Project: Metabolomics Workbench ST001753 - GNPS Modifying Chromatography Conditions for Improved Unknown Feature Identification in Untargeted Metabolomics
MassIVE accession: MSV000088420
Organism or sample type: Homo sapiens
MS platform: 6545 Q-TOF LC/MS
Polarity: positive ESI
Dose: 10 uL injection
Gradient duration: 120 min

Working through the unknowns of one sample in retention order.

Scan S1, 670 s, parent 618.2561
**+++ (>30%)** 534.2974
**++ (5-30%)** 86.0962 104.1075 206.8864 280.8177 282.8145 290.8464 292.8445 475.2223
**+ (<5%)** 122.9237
Fragments with one fitting formula: 104.1075 C5H14NO+, 86.0962 C5H12N+.

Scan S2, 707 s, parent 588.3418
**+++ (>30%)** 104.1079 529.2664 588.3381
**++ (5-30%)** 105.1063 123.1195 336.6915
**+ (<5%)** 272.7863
A weak lead: LPC 20:1, C28H56NO7P, [M+K]+. This ion alone may not settle the call.
Peaks:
- 104.1079 = C5H14NO+
- 529.2664 = C25H47KO7P+ (C3H9N lost)
- 588.3381 = precursor

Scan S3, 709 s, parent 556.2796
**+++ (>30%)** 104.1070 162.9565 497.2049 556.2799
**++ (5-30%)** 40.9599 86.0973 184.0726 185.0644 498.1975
Tentative composition C24H49KNNaO7P+. This ion alone may not settle the call.
Peaks:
- 86.0973 = C5H12N+
- 104.1070 = C5H14NO+
- 497.2049 = C21H40KNaO7P+ (C3H9N lost)
- 498.1975 = C20H39KNNaO7P+ (C4H10 lost)
- 556.2799 = precursor

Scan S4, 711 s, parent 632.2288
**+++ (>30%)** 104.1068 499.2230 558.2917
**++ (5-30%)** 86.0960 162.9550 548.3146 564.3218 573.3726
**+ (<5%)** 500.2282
Fragments with one fitting formula: 104.1068 C5H14NO+, 86.0960 C5H12N+.

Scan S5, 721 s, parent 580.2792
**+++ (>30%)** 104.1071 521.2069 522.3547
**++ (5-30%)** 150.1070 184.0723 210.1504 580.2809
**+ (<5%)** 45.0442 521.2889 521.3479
Losses from the precursor: C3H9N to 521.2069. Fragments with one fitting formula: 104.1071 C5H14NO+.

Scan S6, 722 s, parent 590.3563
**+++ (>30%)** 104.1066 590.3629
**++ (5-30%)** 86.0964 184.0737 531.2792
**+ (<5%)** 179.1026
Fragments with one fitting formula: 104.1066 C5H14NO+, 86.0964 C5H12N+.

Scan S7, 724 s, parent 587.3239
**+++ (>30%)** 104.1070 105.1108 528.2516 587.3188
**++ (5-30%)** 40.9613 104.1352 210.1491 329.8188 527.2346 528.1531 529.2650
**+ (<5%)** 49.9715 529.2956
Losses from the precursor: C3H9N to 528.2516. Fragments with one fitting formula: 104.1070 C5H14NO+.

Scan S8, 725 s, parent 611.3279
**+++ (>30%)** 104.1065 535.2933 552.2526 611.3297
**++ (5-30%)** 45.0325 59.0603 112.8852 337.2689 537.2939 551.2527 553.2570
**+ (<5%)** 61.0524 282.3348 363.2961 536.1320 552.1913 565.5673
Fragments with one fitting formula: 104.1065 C5H14NO+, 59.0603 C2H7N2+, 45.0325 C2H5O+.

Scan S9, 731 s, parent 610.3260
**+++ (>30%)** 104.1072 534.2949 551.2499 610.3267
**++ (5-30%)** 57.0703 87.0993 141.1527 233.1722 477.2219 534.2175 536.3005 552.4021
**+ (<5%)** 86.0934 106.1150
Likely the lipid LPC 22:4 (C30H54NO7P, [M+K]+).
Peaks:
- 57.0703 = C4H9+
- 104.1072 = C5H14NO+
- 534.2949 = C24H50KNO7P+ (C6H4 lost)
- 551.2499 = C27H45KO7P+ (C3H9N lost)
- 610.3267 = precursor

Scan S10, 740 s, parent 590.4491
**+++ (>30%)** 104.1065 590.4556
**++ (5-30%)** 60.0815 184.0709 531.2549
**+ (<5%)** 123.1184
A weak lead: LPC O-24:2, C32H64NO6P, [M+H]+.
Peaks:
- 60.0815 = C3H10N+
- 104.1065 = C5H14NO+
- 590.4556 = precursor

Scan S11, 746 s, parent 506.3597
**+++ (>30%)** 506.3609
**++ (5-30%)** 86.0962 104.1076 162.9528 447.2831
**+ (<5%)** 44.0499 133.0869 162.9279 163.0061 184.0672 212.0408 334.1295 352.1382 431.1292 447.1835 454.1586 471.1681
Ion formula C26H53NO6P+; adduct and structure open.

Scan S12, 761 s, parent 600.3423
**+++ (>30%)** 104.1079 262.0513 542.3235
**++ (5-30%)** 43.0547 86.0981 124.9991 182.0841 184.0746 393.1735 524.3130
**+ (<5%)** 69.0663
Fragments with one fitting formula: 104.1079 C5H14NO+, 43.0547 C3H7+.

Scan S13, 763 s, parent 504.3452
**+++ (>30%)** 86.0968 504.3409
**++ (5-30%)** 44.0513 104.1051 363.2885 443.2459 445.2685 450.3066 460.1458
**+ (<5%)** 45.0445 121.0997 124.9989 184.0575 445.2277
Tentative composition C26H51NO6P+. Likely class: Glycerophospholipids.
Peaks:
- 86.0968 = C5H12N+
- 124.9989 = C2H6O4P+
- 363.2885 = C23H39O3+
- 445.2685 = C23H42O6P+ (C3H9N lost)
- 504.3409 = precursor

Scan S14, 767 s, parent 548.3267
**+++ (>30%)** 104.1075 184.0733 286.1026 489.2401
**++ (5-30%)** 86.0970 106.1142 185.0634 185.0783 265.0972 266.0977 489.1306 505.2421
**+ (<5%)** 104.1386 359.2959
Fragments with one fitting formula: 104.1075 C5H14NO+, 86.0970 C5H12N+.

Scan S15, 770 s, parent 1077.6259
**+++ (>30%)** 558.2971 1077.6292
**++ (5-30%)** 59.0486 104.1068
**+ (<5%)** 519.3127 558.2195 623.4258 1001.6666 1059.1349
Fragments with one fitting formula: 104.1068 C5H14NO+, 59.0486 C3H7O+.

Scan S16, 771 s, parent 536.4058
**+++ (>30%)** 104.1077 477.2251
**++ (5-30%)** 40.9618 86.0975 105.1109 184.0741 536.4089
Likely the lipid LPC O-20:1 (C28H58NO6P, [M+H]+).
Peaks:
- 86.0975 = C5H12N+
- 104.1077 = C5H14NO+
- 184.0741 = C5H15NO4P+
- 536.4089 = precursor

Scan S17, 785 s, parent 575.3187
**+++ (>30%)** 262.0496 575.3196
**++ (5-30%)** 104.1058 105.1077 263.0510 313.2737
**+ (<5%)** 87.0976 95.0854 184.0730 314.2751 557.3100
Losses from the precursor: H2O to 557.3100. Fragments with one fitting formula: 95.0854 C7H11+.

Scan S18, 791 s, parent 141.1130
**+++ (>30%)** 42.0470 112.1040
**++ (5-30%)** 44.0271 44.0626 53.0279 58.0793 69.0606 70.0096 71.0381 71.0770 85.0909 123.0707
C6H13N4+; most likely C6H12N4 as [M+H]+. No structure assigned.
Candidates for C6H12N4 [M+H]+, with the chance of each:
- 13% Methenamine, C1N2CN3CN1CN(C2)C3
- 87% none of these

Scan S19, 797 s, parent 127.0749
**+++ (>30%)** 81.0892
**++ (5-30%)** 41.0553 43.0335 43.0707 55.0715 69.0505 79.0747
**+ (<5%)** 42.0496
Tentative composition C7H11O2+. Much of the strong signal is not assigned to this ion.

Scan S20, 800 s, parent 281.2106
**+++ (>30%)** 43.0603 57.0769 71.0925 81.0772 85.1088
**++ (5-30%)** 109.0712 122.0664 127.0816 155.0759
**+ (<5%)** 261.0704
Ion formula C17H29O3+; adduct and structure open. This scan alone may not settle the call. Much of the strong signal is not assigned to this ion.

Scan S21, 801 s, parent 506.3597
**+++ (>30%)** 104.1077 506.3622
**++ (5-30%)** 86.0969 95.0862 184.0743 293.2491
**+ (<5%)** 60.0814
Likely the lipid LPC O-18:2 (C26H52NO6P, [M+H]+).
Peaks:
- 60.0814 = C3H10N+
- 86.0969 = C5H12N+
- 95.0862 = C7H11+
- 104.1077 = C5H14NO+
- 184.0743 = C5H15NO4P+
- 293.2491 = C19H33O2+
- 506.3622 = precursor

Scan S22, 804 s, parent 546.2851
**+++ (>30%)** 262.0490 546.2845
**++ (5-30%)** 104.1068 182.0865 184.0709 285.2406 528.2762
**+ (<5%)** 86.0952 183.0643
Losses from the precursor: H2O to 528.2762. Fragments with one fitting formula: 104.1068 C5H14NO+.
